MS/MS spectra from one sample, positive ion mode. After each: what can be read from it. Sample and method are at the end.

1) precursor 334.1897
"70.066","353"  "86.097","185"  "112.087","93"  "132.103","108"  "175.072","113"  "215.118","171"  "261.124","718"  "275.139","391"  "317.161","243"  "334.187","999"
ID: Small ions: 86.097 C5H12N+, 70.066 C4H8N+. Possible markers: 86.097 (leucine or isoleucine immonium), 70.066 (proline immonium). Eluted at 252 s.

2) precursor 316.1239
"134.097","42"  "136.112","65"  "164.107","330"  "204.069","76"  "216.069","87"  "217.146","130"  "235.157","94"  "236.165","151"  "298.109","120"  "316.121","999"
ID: No confident match or formula. Eluted at 252 s.

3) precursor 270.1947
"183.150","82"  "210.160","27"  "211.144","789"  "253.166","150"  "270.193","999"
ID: Unassigned. Eluted at 253 s.

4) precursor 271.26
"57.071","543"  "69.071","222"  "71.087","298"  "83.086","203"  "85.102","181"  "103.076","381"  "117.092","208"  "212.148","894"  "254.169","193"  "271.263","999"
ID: Small ions: 71.087 C5H11+, 69.071 C5H9+, 57.071 C4H9+. Eluted at 253 s.

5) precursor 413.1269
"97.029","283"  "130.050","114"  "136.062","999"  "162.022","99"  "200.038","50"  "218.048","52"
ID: No annotation. Eluted at 253 s.

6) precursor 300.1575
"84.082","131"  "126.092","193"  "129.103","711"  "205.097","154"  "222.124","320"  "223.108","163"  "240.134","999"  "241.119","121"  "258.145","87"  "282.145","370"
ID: Small ions: 84.082 C5H10N+. Eluted at 253 s.

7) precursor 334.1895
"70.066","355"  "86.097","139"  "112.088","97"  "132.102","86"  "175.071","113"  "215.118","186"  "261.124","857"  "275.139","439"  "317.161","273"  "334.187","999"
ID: Small ions: 86.097 C5H12N+, 70.066 C4H8N+. Possible markers: 86.097 (leucine or isoleucine immonium), 70.066 (proline immonium). Eluted at 254 s.

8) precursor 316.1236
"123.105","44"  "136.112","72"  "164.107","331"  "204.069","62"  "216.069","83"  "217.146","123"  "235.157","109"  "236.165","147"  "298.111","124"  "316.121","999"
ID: Unknown. Eluted at 255 s.

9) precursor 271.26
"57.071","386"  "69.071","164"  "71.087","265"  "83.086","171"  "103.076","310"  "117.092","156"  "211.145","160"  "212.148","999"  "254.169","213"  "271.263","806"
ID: Small ions: 71.087 C5H11+, 69.071 C5H9+, 57.071 C4H9+. Eluted at 255 s.

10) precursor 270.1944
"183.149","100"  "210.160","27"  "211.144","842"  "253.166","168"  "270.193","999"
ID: Not annotated. Eluted at 255 s.

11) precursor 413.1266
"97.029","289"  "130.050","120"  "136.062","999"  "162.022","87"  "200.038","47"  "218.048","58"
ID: No confident match or formula. Eluted at 256 s.

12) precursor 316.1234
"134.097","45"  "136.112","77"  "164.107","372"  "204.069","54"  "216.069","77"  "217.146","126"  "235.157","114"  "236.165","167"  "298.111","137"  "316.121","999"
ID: No annotation. Eluted at 256 s.

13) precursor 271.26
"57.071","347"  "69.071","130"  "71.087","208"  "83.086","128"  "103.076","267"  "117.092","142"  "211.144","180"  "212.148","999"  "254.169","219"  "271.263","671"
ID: Small ions: 71.087 C5H11+, 69.071 C5H9+, 57.071 C4H9+. Eluted at 256 s.

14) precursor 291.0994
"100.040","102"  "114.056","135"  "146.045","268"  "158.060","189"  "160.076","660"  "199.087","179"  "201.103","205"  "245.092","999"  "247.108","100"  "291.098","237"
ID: Small ions: 100.040 C4H6NO2+. Eluted at 256 s.

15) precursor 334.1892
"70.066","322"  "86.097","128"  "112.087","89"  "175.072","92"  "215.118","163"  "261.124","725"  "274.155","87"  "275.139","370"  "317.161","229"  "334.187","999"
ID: Small ions: 86.097 C5H12N+, 70.066 C4H8N+. Possible markers: 86.097 (leucine or isoleucine immonium), 70.066 (proline immonium). Eluted at 256 s.

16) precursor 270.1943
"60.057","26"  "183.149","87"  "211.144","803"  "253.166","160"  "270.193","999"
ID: No confident match or formula. Eluted at 257 s.

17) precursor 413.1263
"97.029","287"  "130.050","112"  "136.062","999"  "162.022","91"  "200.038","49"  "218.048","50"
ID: Unknown. Eluted at 257 s.

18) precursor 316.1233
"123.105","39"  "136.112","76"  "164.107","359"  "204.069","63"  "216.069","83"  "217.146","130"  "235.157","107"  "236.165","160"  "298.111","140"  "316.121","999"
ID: Unknown. Eluted at 257 s.

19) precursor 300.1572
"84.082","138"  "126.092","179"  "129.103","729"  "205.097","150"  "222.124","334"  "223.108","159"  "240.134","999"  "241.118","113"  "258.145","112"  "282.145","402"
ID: Small ions: 84.082 C5H10N+. Eluted at 257 s.

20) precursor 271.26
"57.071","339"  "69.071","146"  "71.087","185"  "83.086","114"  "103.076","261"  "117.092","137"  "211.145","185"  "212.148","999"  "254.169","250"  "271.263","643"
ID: Small ions: 71.087 C5H11+, 69.071 C5H9+, 57.071 C4H9+. Eluted at 258 s.

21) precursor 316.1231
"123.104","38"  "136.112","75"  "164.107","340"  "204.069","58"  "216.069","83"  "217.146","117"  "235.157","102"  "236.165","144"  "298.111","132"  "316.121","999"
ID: No confident match or formula. Eluted at 258 s.

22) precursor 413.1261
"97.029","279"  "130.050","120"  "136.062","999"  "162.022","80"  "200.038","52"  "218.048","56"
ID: Not annotated. Eluted at 258 s.

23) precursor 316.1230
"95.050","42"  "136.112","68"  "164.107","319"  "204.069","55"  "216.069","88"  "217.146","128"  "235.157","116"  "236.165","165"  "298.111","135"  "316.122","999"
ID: No annotation. Eluted at 259 s.

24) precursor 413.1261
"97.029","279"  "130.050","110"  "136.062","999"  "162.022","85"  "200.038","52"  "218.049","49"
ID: Unknown. Eluted at 260 s.

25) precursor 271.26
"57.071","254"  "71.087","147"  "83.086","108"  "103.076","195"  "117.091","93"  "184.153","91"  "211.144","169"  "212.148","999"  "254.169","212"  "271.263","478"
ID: Small ions: 71.087 C5H11+, 57.071 C4H9+. Eluted at 260 s.

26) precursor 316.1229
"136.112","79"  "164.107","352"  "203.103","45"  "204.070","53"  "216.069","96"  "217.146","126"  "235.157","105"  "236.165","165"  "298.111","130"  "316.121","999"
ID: Not annotated. Eluted at 261 s.

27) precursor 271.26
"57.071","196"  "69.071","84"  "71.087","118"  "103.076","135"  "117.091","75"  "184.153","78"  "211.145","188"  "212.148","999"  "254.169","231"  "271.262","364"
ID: Small ions: 71.087 C5H11+, 69.071 C5H9+, 57.071 C4H9+. Eluted at 261 s.

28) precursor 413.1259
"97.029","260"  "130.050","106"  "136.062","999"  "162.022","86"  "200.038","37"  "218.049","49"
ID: Unassigned. Eluted at 261 s.

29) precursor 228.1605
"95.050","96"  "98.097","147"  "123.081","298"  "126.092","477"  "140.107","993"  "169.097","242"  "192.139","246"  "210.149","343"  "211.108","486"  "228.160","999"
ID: Small ions: 98.097 C6H12N+. Eluted at 262 s.

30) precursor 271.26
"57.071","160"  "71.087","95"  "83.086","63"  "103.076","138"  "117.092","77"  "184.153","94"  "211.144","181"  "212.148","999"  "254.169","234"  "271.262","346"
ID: Small ions: 71.087 C5H11+, 57.071 C4H9+. Eluted at 262 s.

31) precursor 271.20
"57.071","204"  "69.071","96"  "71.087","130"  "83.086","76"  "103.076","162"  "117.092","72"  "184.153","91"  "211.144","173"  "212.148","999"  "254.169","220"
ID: Tentative composition C12H24N5O2+. The selected precursor is its M+1 isotope peak. Eluted at 263 s.

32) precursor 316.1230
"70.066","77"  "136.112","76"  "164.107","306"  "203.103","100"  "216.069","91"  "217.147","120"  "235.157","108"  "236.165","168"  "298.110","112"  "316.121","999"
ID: Small ions: 70.066 C4H8N+. Possible markers: 70.066 (proline immonium). Eluted at 263 s.

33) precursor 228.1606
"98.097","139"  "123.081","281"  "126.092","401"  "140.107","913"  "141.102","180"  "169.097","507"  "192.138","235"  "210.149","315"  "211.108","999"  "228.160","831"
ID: Small ions: 98.097 C6H12N+. Eluted at 263 s.

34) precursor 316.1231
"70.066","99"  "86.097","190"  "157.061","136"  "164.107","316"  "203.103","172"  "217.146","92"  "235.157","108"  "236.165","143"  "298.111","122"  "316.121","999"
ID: Small ions: 86.097 C5H12N+, 70.066 C4H8N+. Possible markers: 86.097 (leucine or isoleucine immonium), 70.066 (proline immonium). Eluted at 264 s.

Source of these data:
Sample origin: Streptomyces coelicolor
Instrument: Diones UltiMate 3000
Preparation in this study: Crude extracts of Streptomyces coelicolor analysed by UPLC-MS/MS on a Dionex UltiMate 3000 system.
Study: Streptomyces data August 2019
Accession: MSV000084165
